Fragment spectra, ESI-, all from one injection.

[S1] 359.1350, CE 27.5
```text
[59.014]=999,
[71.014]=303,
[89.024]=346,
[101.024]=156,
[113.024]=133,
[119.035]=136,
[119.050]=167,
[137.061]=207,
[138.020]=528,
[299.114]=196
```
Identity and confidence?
Likely formula C14H20O7 ([M+CH3COO]-, ion C16H23O9-). Confidence 0.81.
Annotated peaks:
- 59.014 = C2H3O2-
- 71.014 = C3H3O2-
- 89.024 = C3H5O3-
- 101.024 = C4H5O3-
- 113.024 = C5H5O3-
- 119.035 = C4H7O4-
- 119.050 = C8H7O-
- 137.061 = C8H9O2-
- 299.114 = C14H19O7-
Possible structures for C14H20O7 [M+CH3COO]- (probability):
- OCCc1ccccc1OC1OC(CO)C(O)C(O)C1O (in silico) 13%
- other 87%

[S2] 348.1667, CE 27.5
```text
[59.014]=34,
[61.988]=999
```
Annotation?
Tentative composition C15H26NO8-. Confidence 0.81.

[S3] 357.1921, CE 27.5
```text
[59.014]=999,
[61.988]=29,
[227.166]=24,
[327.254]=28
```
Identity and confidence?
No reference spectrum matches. Ranked ion formulas (unconfirmed): C18H29O7- (79% of fragment height). Top candidate: [M-H]- of C18H30O7. Fragments with one fitting formula: 59.014 C2H3O2-.

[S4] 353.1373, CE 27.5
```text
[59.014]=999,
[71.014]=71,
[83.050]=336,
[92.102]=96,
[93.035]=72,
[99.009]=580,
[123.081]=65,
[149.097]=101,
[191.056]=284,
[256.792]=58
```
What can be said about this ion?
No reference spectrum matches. Ranked ion formulas (unconfirmed): C14H26O8P- (79% of fragment height). Under C14H26O8P-: fragments: 149.097 C10H13O-, 123.081 C8H11O-, 99.009 C4H3O3-, 93.035 C6H5O-, 83.050 C5H7O-, 71.014 C3H3O2-, 59.014 C2H3O2-.

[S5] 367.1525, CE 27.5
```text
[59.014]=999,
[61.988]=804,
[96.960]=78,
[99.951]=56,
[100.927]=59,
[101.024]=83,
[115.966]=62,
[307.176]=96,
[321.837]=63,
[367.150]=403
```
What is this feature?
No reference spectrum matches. No confident formula. Fragments with one fitting formula: 101.024 C4H5O3-, 59.014 C2H3O2-.

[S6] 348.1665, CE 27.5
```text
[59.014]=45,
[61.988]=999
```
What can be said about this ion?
Tentative composition C15H26NO8-. Confidence 0.81.
Annotated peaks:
- 59.014 = C2H3O2-

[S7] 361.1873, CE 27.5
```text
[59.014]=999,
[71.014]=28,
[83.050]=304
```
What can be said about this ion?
Tentative composition C17H29O8-. Confidence 0.71.
Annotated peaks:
- 59.014 = C2H3O2-
- 83.050 = C5H7O-

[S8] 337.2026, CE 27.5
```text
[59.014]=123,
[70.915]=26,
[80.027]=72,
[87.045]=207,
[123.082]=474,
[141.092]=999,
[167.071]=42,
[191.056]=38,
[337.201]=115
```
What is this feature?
Tentative composition C19H29O5-. Confidence 0.51.
Annotated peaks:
- 59.014 = C2H3O2-
- 87.045 = C4H7O2-
- 123.082 = C8H11O-
- 141.092 = C8H13O2-
- 167.071 = C9H11O3-
- 337.201 = C19H29O5- (precursor)

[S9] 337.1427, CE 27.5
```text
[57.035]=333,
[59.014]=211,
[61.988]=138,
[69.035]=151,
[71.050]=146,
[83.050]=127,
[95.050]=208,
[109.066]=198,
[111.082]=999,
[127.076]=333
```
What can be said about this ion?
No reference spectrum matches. Ranked ion formulas (unconfirmed): C14H26O7P- (84% of fragment height). Under C14H26O7P-: main product ions: 127.076 C7H11O2-, 111.082 C7H11O-, 109.066 C7H9O-, 95.050 C6H7O-, 83.050 C5H7O-, 71.050 C4H7O-, 69.035 C4H5O-, 59.014 C2H3O2-, 57.035 C3H5O-.

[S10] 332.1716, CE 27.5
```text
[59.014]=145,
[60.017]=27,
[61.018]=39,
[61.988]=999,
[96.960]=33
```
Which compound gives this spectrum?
Tentative composition C15H26NO7-. Confidence 0.53.
Annotated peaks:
- 59.014 = C2H3O2-

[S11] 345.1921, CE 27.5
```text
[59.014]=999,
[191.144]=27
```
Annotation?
Likely formula C17H30O7 ([M-H]-, ion C17H29O7-). Confidence 0.75.
Annotated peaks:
- 59.014 = C2H3O2-

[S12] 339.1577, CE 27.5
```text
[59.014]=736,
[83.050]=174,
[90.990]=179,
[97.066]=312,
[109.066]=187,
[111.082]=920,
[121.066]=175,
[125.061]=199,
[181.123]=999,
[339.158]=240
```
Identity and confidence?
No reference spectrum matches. No confident formula. Fragments with one fitting formula: 125.061 C7H9O2-, 111.082 C7H11O-, 109.066 C7H9O-, 97.066 C6H9O-, 83.050 C5H7O-, 59.014 C2H3O2-.

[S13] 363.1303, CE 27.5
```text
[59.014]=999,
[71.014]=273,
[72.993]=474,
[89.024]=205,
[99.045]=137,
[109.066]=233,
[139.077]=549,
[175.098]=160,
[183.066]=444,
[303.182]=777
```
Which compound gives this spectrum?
Tentative composition C15H23O10-. Confidence 0.59.
Annotated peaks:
- 59.014 = C2H3O2-
- 71.014 = C3H3O2-
- 72.993 = C2HO3-
- 89.024 = C3H5O3-
- 99.045 = C5H7O2-
- 109.066 = C7H9O-
- 139.077 = C8H11O2-
- 175.098 = C8H15O4-
- 183.066 = C9H11O4-

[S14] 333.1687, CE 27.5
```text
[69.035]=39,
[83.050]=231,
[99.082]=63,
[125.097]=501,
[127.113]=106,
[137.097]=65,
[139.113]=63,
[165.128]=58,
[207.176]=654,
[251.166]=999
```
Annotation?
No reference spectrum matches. No confident formula. Fragments with one fitting formula: 165.128 C11H17O-, 139.113 C9H15O-, 137.097 C9H13O-, 127.113 C8H15O-, 125.097 C8H13O-, 99.082 C6H11O-, 83.050 C5H7O-.

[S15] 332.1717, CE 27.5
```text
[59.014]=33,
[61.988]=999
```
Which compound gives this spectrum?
Tentative composition C15H26NO7-. Confidence 0.53.

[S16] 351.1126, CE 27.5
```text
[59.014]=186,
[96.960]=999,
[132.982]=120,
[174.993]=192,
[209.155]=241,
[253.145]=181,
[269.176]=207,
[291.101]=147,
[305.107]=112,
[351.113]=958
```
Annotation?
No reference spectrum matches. No confident formula. Neutral losses: CH2O2 to 305.107. Fragments with one fitting formula: 59.014 C2H3O2-.

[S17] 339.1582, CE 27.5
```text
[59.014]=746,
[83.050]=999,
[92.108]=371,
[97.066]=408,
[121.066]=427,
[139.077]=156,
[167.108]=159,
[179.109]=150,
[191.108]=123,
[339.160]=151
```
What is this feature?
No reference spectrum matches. Ranked ion formulas (unconfirmed): C14H28O7P- (67% of fragment height). Top candidate: [M-H]- of C14H29O7P. Under C14H28O7P-: peaks explained: 191.108 C12H15O2-, 179.109 C11H15O2-, 167.108 C10H15O2-, 139.077 C8H11O2-, 121.066 C8H9O-, 97.066 C6H9O-, 83.050 C5H7O-, 59.014 C2H3O2-.

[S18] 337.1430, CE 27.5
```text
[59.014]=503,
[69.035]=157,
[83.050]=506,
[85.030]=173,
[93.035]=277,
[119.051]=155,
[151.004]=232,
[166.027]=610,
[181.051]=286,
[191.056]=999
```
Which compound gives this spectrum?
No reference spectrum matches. Ranked ion formulas (unconfirmed): C14H26O7P- (95% of fragment height). Fragments with one fitting formula: 93.035 C6H5O-, 85.030 C4H5O2-, 83.050 C5H7O-, 69.035 C4H5O-, 59.014 C2H3O2-. Often a marker: 93.035 (phenolate); isomers are possible.

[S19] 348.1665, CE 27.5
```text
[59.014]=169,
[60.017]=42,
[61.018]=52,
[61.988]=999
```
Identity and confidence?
Tentative composition C15H26NO8-. Confidence 0.53.
Annotated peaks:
- 59.014 = C2H3O2-

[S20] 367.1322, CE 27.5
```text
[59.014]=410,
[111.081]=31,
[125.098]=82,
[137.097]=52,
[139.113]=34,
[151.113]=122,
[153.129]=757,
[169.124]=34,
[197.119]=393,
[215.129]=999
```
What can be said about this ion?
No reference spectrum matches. Ranked ion formulas (unconfirmed): C18H24O6P- (88% of fragment height). Fragments with one fitting formula: 153.129 C10H17O-, 151.113 C10H15O-, 137.097 C9H13O-, 59.014 C2H3O2-.

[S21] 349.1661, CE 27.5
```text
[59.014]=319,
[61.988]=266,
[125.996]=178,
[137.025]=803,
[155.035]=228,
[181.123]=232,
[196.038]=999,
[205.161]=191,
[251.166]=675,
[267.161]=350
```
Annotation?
Tentative composition C19H25O6-. Confidence 0.83.
Annotated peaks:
- 59.014 = C2H3O2-
- 137.025 = C7H5O3-
- 155.035 = C7H7O4-
- 181.123 = C11H17O2-
- 196.038 = C9H8O5-•
- 205.161 = C14H21O-
- 251.166 = C15H23O3-
- 267.161 = C15H23O4-

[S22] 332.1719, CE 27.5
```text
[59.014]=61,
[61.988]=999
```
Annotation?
Tentative composition C15H26NO7-. Confidence 0.53.
Annotated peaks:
- 59.014 = C2H3O2-

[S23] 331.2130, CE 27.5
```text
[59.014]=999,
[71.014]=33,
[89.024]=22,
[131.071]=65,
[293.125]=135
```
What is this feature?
Tentative composition C17H31O6-. Confidence 0.77.
Annotated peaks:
- 59.014 = C2H3O2-
- 131.071 = C6H11O3-

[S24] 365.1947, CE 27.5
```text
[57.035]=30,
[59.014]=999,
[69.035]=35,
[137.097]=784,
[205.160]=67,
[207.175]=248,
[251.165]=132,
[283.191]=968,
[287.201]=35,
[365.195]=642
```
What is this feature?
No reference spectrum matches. No confident formula. Fragments with one fitting formula: 137.097 C9H13O-, 59.014 C2H3O2-.

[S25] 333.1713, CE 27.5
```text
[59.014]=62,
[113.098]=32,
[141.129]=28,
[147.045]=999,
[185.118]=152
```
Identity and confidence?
Tentative composition C19H25O5-. Confidence 0.51.
Annotated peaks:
- 59.014 = C2H3O2-
- 147.045 = C9H7O2-
- 185.118 = C10H17O3-

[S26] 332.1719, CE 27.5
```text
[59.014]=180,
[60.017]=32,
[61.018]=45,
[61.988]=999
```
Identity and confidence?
Tentative composition C15H26NO7-. Confidence 0.53.
Annotated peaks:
- 59.014 = C2H3O2-

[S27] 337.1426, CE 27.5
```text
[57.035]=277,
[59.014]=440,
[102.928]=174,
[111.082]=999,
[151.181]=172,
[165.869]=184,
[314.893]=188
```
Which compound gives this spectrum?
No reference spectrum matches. Ranked ion formulas (unconfirmed): C14H26O7P- (56% of fragment height). Fragments with one fitting formula: 111.082 C7H11O-, 59.014 C2H3O2-, 57.035 C3H5O-.

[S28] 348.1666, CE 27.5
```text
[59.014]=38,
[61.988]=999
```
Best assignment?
Tentative composition C15H26NO8-. Confidence 0.81.

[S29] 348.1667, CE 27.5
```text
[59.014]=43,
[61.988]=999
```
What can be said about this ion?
Tentative composition C15H26NO8-. Confidence 0.81.
Annotated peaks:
- 59.014 = C2H3O2-

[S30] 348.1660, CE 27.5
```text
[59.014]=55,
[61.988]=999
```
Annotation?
Tentative composition C15H26NO8-. Confidence 0.53.
Annotated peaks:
- 59.014 = C2H3O2-

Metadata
Source given for the study: Illicium henryi
Instrument: Q Exactive
Project: Reference metabolome of Illicium henryi, several tissues, redundant spectra removed
